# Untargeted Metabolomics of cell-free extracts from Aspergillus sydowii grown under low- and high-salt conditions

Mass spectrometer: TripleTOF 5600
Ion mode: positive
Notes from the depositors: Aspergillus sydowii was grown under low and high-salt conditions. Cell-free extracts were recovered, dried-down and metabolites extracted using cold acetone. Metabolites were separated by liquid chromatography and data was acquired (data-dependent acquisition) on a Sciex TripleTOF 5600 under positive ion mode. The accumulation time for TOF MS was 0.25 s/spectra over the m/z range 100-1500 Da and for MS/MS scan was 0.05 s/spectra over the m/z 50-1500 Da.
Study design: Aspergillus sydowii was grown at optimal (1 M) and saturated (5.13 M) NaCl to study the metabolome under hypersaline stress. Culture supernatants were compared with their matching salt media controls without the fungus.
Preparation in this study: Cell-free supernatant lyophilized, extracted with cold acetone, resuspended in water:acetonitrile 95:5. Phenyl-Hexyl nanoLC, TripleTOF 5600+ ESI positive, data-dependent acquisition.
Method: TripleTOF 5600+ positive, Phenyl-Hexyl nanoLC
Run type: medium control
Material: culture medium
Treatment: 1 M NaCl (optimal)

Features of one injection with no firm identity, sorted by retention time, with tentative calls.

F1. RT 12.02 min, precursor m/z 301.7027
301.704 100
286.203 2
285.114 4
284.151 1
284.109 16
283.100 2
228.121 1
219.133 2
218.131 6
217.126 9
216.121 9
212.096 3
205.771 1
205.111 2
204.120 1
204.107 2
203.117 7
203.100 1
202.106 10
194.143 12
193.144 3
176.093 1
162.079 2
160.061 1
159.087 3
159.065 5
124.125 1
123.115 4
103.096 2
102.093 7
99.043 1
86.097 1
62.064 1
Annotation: Small ions: 86.097 C5H12N+.

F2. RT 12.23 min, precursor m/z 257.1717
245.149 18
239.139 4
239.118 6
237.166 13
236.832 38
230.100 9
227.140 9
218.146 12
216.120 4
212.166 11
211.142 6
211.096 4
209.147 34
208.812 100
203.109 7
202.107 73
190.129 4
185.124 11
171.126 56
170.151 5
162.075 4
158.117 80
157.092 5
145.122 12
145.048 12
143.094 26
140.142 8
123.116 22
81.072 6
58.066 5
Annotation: Precursor loses HF to 237.166. Small ions: 140.142 C9H18N+, 81.072 C6H9+, 58.066 C3H8N+.

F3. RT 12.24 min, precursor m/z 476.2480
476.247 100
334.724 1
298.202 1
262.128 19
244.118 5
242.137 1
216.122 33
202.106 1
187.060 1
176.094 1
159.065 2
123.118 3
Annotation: Small ions: 123.118 C9H15+. Formula candidates: C22H38NO10+ (93% of fragment height).
